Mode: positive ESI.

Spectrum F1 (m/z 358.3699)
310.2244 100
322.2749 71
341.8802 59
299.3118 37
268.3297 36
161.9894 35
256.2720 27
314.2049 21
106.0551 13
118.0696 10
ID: Ion formula probably C22H48NO2+. Elutes at 1753 s.

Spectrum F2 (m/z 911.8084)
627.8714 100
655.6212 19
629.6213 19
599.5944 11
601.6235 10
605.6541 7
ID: The ion is C57H108NaO6+. A better scan would help confirm this. Elutes at 1749 s.

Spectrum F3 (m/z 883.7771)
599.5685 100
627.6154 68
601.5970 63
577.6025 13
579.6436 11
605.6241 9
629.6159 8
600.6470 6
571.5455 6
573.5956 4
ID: The ion is C55H104NaO6+. A better scan would help confirm this. Elutes at 1731 s.

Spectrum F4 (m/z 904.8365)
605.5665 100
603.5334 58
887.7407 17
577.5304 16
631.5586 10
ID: Ion formula probably C57H110NO6+. Elutes at 1727 s.

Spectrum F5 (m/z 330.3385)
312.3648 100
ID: Ion formula probably C20H44NO2+. Much of the strong signal is not assigned to this ion. Elutes at 1753 s.

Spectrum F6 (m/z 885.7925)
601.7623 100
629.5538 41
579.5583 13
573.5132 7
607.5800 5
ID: The ion is C55H106NaO6+. A better scan would help confirm this. Elutes at 1751 s.

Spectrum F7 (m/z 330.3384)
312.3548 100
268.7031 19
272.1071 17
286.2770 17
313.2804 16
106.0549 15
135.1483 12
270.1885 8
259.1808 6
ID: The ion is C20H44NO2+. Much of the strong signal is not assigned to this ion. Elutes at 1743 s.

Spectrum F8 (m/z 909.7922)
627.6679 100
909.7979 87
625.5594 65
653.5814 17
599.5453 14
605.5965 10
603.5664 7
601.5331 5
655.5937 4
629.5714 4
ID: The ion is C57H106NaO6+. A better scan would help confirm this. Elutes at 1729 s.

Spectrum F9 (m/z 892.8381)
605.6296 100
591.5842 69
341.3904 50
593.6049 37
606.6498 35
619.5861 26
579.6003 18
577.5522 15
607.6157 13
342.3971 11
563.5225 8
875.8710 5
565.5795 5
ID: Ion formula probably C56H110NO6+. Elutes at 1742 s.

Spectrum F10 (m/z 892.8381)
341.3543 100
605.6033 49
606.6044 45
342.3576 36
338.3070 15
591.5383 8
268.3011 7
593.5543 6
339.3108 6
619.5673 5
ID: The ion is C56H110NO6+. Much of the strong signal is not assigned to this ion. Elutes at 1741 s.

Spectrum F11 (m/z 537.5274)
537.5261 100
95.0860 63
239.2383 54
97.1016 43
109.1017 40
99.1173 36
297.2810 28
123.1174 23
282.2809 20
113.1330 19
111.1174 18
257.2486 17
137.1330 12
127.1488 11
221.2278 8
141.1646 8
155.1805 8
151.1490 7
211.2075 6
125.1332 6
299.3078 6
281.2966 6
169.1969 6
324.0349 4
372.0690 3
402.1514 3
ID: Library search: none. Formula candidates: C35H69O3+ (92% of fragment height). If right, neutral C35H68O3, [M+H]+. Assuming C35H69O3+: peaks explained: 297.2810 C19H37O2+, 257.2486 C16H33O2+, 239.2383 C16H31O+, 221.2278 C16H29+, 211.2075 C14H27O+, 169.1969 C12H25+, 155.1805 C11H23+, 151.1490 C11H19+, 141.1646 C10H21+, 137.1330 C10H17+, 127.1488 C9H19+, 125.1332 C9H17+, 123.1174 C9H15+, 113.1330 C8H17+, 111.1174 C8H15+, 109.1017 C8H13+, 99.1173 C7H15+, 97.1016 C7H13+, 95.0860 C7H11+. Elutes at 1741 s.

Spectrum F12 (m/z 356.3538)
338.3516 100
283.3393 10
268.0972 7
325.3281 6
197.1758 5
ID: The ion is C22H46NO2+. Much of the strong signal is not assigned to this ion. Elutes at 1727 s.

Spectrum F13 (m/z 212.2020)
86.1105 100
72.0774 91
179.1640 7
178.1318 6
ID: Ion formula probably C13H26NO+. Elutes at 1730 s.

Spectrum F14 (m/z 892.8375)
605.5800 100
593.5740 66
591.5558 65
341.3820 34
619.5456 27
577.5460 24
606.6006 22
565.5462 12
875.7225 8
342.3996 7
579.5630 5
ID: Ion formula probably C56H110NO6+. Elutes at 1732 s.

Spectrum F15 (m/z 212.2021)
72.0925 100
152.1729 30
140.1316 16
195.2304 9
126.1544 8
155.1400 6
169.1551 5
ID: The ion is C13H26NO+. A better scan would help confirm this. Elutes at 1756 s.

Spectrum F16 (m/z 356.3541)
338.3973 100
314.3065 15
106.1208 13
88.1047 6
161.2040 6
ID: C22H46NO2+; most likely C22H45NO2 as [M+H]+. No structure assigned. Much of the strong signal is not assigned to this ion. Elutes at 1757 s.

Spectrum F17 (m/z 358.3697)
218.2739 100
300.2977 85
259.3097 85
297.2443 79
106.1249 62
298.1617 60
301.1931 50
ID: Ion formula probably C22H48NO2+. Elutes at 1733 s.

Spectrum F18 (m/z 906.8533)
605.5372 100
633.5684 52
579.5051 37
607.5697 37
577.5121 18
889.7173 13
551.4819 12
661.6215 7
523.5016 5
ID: The ion is C57H112NO6+. Elutes at 1747 s.

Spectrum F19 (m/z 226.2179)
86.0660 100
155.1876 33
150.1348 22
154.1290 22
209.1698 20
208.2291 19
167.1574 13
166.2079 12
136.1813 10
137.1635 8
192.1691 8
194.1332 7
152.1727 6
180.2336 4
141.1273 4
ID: Ion formula probably C14H28NO+. A better scan would help confirm this. Much of the strong signal is not assigned to this ion. Elutes at 1738 s.

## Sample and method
Source: Homo sapiens
MS platform: LTQ Orbitrap Velos
Time: 48 h
Strain: HEK293T
Material: cells
Dataset: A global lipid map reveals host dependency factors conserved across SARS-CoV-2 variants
